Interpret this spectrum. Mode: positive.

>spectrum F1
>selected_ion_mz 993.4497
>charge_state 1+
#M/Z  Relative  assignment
103.077  2  C5H11O2+
147.103  1  C7H15O3+
155.073  2
173.082  1  C8H13O4+
217.109  1  C10H17O5+
219.079  1
473.208  2
543.249  1
689.316  2
759.353  1
905.413  1
906.422  1
993.451  100  C44H74NaO23+ (precursor)
//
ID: C44H74NaO23+; most likely C44H74O23 as [M+Na]+. No structure assigned. This ion alone may not settle the call. Retention 4.8 min.

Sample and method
Sample origin: Homo sapiens
Mass spectrometer: Q Exactive
Preparation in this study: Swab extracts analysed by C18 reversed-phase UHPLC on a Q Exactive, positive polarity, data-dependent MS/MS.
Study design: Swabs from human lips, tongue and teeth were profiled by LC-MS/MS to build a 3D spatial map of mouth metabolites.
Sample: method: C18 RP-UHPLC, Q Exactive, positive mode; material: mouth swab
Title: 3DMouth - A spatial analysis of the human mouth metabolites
Keywords: Human, Swab, Mouth, Teeth
MassIVE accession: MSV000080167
